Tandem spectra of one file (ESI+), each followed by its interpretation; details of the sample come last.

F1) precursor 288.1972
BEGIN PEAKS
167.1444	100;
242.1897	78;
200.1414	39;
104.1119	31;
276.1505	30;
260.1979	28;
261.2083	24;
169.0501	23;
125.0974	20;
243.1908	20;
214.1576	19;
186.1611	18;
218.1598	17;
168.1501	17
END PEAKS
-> Ion formula probably C18H26NO2+. A better scan would help confirm this. Much of the strong signal is not assigned to this ion. RT = 216 s

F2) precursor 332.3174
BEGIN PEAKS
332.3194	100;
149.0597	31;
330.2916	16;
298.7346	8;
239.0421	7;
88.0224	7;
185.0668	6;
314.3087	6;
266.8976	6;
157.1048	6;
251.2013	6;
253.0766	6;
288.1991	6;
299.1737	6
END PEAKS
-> Ion formula probably C19H42NO3+. A better scan would help confirm this. RT = 218 s

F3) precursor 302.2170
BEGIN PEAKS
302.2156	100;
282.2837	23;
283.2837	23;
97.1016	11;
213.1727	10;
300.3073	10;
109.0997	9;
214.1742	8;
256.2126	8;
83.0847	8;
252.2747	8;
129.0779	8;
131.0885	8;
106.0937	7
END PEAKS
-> Ion formula probably C16H32NO2S+. A better scan would help confirm this. RT = 218 s

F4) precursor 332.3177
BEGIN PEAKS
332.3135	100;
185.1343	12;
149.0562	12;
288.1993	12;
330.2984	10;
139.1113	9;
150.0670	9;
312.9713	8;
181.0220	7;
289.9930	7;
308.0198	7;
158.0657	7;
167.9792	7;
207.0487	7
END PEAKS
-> Ion formula probably C19H42NO3+. A better scan would help confirm this. RT = 219 s

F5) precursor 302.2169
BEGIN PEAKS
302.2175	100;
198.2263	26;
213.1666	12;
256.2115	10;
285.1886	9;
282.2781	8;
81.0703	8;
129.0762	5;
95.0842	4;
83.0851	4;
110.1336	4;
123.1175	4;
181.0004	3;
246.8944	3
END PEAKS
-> Ion formula probably C16H32NO2S+. A better scan would help confirm this. RT = 220 s

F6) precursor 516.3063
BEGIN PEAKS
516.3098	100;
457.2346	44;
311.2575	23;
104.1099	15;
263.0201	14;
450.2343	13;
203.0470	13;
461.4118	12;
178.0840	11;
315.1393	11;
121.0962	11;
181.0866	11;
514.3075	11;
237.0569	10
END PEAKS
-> Neutral losses: C3H9N to 457.2346. Low-mass fragments fit 121.0962 C4H13N2O2+. RT = 221 s

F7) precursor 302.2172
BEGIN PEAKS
302.2172	100 (C16H32NO2S+ precursor);
198.2236	18 (C13H28N+);
256.2106	12 (C15H30NS+ loss of CH2O2);
285.1898	10 (C16H29O2S+ loss of NH3);
213.1691	9 (C13H25S+ loss of C3H7NO2);
95.0876	8 (C7H11+);
257.2138	7;
81.0710	6 (C6H9+);
97.1024	4 (C7H13+);
286.1962	4;
86.9908	4 (C3H3OS+);
109.1026	4 (C8H13+);
214.1713	3;
83.0868	3 (C6H11+)
END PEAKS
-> [M+H]+ of C16H31NO2S; a weak lead is 2-dodecyl-1,3-thiazolidine-4-carboxylic acid, CCCCCCCCCCCCC1NC(C(=O)O)CS1 or something close to it. Likely class: Carboxylic acids and derivatives. Confidence 0.51. RT = 221 s.
Ranked candidates for C16H31NO2S [M+H]+: 2-dodecyl-1,3-thiazolidine-4-carboxylic acid, CCCCCCCCCCCCC1NC(C(=O)O)CS1 (28%) | other (72%)

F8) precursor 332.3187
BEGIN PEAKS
332.3187	100 (C19H42NO3+ precursor);
284.2966	27 (C18H38NO+ loss of CH4O2);
122.0820	13 (C4H12NO3+);
149.0608	5;
285.3029	5;
295.2314	5;
315.3134	3;
118.0896	3;
210.9803	2;
257.9511	2;
136.9307	2;
216.0682	2;
121.1028	2 (C9H13+);
223.0701	2
END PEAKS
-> Ion formula probably C19H42NO3+. A better scan would help confirm this. Confidence 0.79. RT = 222 s

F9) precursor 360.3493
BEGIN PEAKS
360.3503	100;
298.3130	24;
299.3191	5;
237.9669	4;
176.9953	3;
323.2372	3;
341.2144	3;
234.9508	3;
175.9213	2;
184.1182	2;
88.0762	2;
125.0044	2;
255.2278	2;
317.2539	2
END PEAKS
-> Ion formula probably C21H46NO3+. A better scan would help confirm this. RT = 223 s

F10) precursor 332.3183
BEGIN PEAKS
332.3179	100 (C19H42NO3+ precursor);
284.2979	16 (C18H38NO+ loss of CH4O2);
285.3009	4;
122.0823	3 (C4H12NO3+);
314.3045	2 (C19H40NO2+ loss of H2O);
118.0910	1;
88.0729	1;
142.9991	1;
181.9348	1;
228.0909	1;
315.9543	1;
286.3047	1;
315.3289	1;
253.1763	1
END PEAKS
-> Ion formula probably C19H42NO3+. A better scan would help confirm this. Confidence 0.79. RT = 223 s

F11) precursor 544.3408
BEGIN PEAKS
184.0748	100;
544.3405	52;
125.0015	9 (C2H6O4P+);
361.2755	8 (C23H37O3+);
185.0796	5;
86.0981	5 (C5H12N+);
498.4946	4;
528.2853	4;
88.0376	3;
269.2370	3;
173.0269	2;
129.0573	2;
542.3345	2;
98.9841	2
END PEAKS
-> Likely formula C28H50NO7P ([M+H]+, ion C28H51NO7P+). Likely class: Glycerophospholipids. Confidence 0.92. RT = 224 s

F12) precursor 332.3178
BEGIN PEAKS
332.3180	100 (C19H42NO3+ precursor);
284.2963	26 (C18H38NO+ loss of CH4O2);
285.3005	5;
122.0815	5 (C4H12NO3+);
314.3084	2 (C19H40NO2+ loss of H2O);
154.9440	1;
118.0883	1 (C5H12NO2+);
270.2798	1 (C17H36NO+ loss of C2H6O2);
150.0634	1;
286.2761	1;
316.2783	1;
88.0764	1;
259.1346	1;
83.0865	1
END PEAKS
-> Likely formula C19H41NO3 ([M+H]+, ion C19H42NO3+). Confidence 0.76. RT = 224 s.
Ranked candidates for C19H41NO3 [M+H]+: CCCCCCCCCCCCCCC[N+]([O-])(CCO)CCO (in silico) (20%) | other (80%)

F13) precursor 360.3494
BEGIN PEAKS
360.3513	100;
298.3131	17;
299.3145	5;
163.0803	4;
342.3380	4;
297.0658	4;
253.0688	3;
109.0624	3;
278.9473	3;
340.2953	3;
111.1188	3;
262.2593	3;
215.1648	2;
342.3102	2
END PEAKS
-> Ion formula probably C21H46NO3+. RT = 225 s

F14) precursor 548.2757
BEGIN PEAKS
548.2764	100 (C27H44NNaO7P+ precursor);
505.2327	72 (C25H39NaO7P+ loss of C2H5N);
184.0727	25;
506.2405	21;
361.2784	18;
545.3400	17;
546.2678	17;
88.0406	14 (C3H6NO2+);
503.1935	14;
195.0052	14;
407.2567	13 (C25H36NaO3+);
296.2420	12 (C21H30N+);
521.2065	11;
185.0792	11 (C7H14NaO4+)
END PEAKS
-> Ion formula probably C27H44NNaO7P+. This ion alone may not settle the call. Confidence 0.65. RT = 227 s

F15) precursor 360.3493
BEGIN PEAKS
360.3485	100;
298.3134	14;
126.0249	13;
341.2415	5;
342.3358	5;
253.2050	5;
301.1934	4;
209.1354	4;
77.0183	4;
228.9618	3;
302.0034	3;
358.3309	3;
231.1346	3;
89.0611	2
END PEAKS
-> Ion formula probably C21H46NO3+. A better scan would help confirm this. RT = 227 s

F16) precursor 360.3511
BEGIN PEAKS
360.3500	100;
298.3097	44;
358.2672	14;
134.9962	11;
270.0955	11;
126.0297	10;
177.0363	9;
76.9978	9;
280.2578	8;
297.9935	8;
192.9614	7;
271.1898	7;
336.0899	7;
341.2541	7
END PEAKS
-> Ion formula probably C21H46NO3+. A better scan would help confirm this. RT = 228 s

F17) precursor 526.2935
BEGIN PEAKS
526.2933	100 (C27H45NO7P+ precursor);
385.2745	35 (C25H37O3+);
508.2812	19 (C27H43NO6P+ loss of H2O);
386.2774	9;
524.2783	9;
354.2809	5;
509.2831	5;
481.2353	5 (C25H38O7P+ loss of C2H7N);
311.2408	3 (C22H31O+);
483.2525	2 (C25H40O7P+ loss of C2H5N);
508.2157	2;
216.0612	2;
293.2245	2;
173.0250	1
END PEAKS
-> Likely formula C27H44NO7P ([M+H]+, ion C27H45NO7P+). Likely class: Glycerophospholipids. Confidence 0.96. RT = 229 s

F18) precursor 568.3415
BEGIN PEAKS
568.3430	100 (C30H51NO7P+ precursor);
184.0749	83;
104.1085	33 (C5H14NO+);
566.3279	20;
385.2772	9;
86.0969	7 (C5H12N+);
507.2490	7;
185.0769	7;
124.9994	7 (C2H6O4P+);
508.2511	5;
146.9850	5 (C4H4O4P+);
550.3286	4 (C30H49NO6P+ loss of H2O);
551.3375	2;
173.1367	2
END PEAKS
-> Likely the lipid LPC 22:6 (C30H50NO7P, [M+H]+). Confidence 0.84. RT = 231 s

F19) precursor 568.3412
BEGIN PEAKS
568.3417	100 (C30H51NO7P+ precursor);
184.0747	93;
566.3219	36;
104.1083	24 (C5H14NO+);
507.2486	13;
385.2776	11 (C25H37O3+);
185.0800	10;
125.0015	7 (C2H6O4P+);
146.9833	7 (C4H4O4P+);
88.0391	6 (C3H6NO2+);
552.2736	5;
86.0971	4 (C5H12N+);
132.0908	4;
93.0689	4
END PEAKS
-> Likely the lipid LPC 22:6 (C30H50NO7P, [M+H]+). Confidence 0.81. RT = 232 s

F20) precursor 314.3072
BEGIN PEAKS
314.3072	100 (C19H40NO2+ precursor);
296.2969	67 (C19H38NO+ loss of H2O);
297.2987	13;
100.0767	2;
86.0599	2;
149.0580	1
END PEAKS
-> Likely formula C19H39NO2 ([M+H]+, ion C19H40NO2+). Confidence 0.90. RT = 233 s

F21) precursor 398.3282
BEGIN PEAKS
398.3299	100 (C23H44NO4+ precursor);
85.0287	26 (C4H5O2+);
237.2233	4 (C16H29O+);
339.2508	4 (C20H35O4+ loss of C3H9N);
379.3156	3;
145.0978	3;
144.1052	2;
396.2912	2;
331.2133	2;
241.1451	2 (C13H21O4+);
332.2149	2;
352.1613	2;
103.0433	2;
122.1099	2
END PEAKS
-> Ion formula probably C23H44NO4+. Likely class: Fatty Acyls. Confidence 0.87. RT = 236 s

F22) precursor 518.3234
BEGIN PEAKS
518.3253	100 (C24H50NNaO7P+ precursor);
146.9833	43;
313.2758	24 (C19H37O3+);
184.0754	22;
459.2501	20 (C21H41NaO7P+ loss of C3H9N);
314.2816	15;
104.1086	10 (C5H14NO+);
515.3195	9;
515.8168	9;
322.9810	5;
515.2745	5;
415.2252	5 (C19H37NaO6P+);
460.2448	5 (C20H40NNaO7P+ loss of C4H10);
86.0965	5 (C5H12N+)
END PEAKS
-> Likely the lipid LPC 16:0 (C24H50NO7P, [M+Na]+). Confidence 0.79. RT = 237 s

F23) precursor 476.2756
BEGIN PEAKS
476.2759	100 (C21H44NNaO7P+ precursor);
433.2343	55 (C19H39NaO7P+ loss of C2H5N);
313.2790	18;
415.2216	15 (C19H37NaO6P+ loss of C2H7NO);
434.2378	15;
195.0036	13 (C3H9NaO6P+);
473.2635	7;
184.0762	7;
416.2340	6;
452.7025	6;
467.2168	5;
195.9094	5;
423.1768	4;
353.2725	4
END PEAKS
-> Likely the lipid LPE 16:0 (C21H44NO7P, [M+Na]+). Confidence 0.72. RT = 241 s

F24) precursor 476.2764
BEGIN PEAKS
476.2741	100 (C21H44NNaO7P+ precursor);
433.2318	58 (C19H39NaO7P+ loss of C2H5N);
313.2739	16 (C19H37O3+);
434.2273	14 (C18H38NNaO7P+ loss of C3H6);
353.2727	10;
364.9076	10;
384.2224	7;
415.2141	7;
471.2132	7;
339.2782	7;
451.7613	7;
415.2652	6;
426.8303	6;
446.5357	6
END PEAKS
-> Tentatively the lipid LPE 16:0 (C21H44NO7P, [M+Na]+). Confidence 0.66. RT = 242 s

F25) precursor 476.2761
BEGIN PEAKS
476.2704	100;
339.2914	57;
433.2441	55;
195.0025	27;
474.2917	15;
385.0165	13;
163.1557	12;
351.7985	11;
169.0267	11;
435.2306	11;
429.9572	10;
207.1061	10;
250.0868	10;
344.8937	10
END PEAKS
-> Low-mass fragments fit 163.1557 C6H19N4O+. RT = 243 s

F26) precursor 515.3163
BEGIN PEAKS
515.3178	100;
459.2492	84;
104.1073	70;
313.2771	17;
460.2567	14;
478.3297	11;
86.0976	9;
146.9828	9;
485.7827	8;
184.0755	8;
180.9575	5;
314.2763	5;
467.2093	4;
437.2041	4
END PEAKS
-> Low-mass fragments fit 104.1073 C5H14NO+, 86.0976 C5H12N+. Commonly read as 104.1073 (choline), though other structures fit. RT = 247 s

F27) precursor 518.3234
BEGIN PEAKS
518.3246	100 (C24H50NNaO7P+ precursor);
459.2491	74 (C21H41NaO7P+ loss of C3H9N);
104.1079	45 (C5H14NO+);
515.3154	29;
460.2518	20;
184.0737	19;
515.8168	18;
146.9826	12 (C2H5NaO4P+);
516.3206	11;
313.2783	8;
86.0980	7 (C5H12N+);
105.1112	7;
478.3353	5 (C24H49NO6P+ loss of HNaO);
118.9222	3
END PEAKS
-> Likely the lipid LPC 16:0 (C24H50NO7P, [M+Na]+). Confidence 0.88. RT = 247 s

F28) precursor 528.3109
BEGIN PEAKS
528.3080	100 (C27H47NO7P+ precursor);
387.2946	25 (C25H39O3+);
510.2979	22 (C27H45NO6P+ loss of H2O);
184.0751	21;
340.2931	14;
511.3023	12;
155.0135	12;
106.0502	9 (C3H8NO3+);
388.2890	8 (C24H38NO3+);
496.3409	7;
159.1197	7;
525.3002	7;
356.2968	7 (C24H38NO+);
526.3671	6
END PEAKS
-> Ion formula probably C27H47NO7P+. Likely class: Glycerophospholipids. Confidence 0.53. RT = 250 s

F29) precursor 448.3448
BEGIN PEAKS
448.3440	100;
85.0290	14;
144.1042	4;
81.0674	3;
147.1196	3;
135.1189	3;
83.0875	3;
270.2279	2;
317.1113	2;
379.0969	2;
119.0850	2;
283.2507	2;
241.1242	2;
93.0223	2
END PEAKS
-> Ion formula probably C27H46NO4+. RT = 250 s

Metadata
Source: Mus musculus
Acquired on: Bruker impact HD (Q-TOF)
Preparation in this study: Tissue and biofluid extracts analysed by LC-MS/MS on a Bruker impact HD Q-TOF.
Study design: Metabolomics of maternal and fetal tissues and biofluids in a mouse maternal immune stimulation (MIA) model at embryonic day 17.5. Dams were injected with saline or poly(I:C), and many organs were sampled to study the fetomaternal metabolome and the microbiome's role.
Run details: treatment: poly(I:C) (maternal immune stimulation); time: embryonic day 17.5; material: fetal brain
Title: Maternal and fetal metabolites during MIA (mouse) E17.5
Tags: Microbiome, pregnancy, fetomaternal
Accession: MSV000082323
